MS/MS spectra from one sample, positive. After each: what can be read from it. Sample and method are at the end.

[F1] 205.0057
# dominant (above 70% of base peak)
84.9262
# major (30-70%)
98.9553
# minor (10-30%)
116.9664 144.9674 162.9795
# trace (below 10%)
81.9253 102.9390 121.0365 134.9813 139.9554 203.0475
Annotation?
Likely inorganic or metal-containing ion. RT 1.7 min.

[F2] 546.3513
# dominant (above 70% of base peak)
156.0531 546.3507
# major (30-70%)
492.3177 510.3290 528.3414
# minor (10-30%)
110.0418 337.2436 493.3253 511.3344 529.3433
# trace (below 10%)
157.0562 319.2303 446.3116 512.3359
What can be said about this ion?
Losses from the precursor: 2 H2O to 510.3290, 3 H2O to 492.3177. No formula scored well. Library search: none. RT 2.0 min.

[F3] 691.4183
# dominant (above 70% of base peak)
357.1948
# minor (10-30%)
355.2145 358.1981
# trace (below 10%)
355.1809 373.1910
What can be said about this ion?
Ranked ion formulas (unconfirmed): C37H59N2O10+, score 0.21. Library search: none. RT 2.9 min.

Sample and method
MS platform: maXis
Study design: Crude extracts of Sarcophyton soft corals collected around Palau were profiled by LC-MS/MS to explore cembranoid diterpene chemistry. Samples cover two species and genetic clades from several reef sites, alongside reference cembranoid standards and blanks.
This injection: material: cembrane diterpene reference compounds; run type: standard; method: C18 reverse phase, ESI positive, maXis; extract: dichloromethane-methanol (1:1)
Dataset: Sarcophyton coral samples from Palau
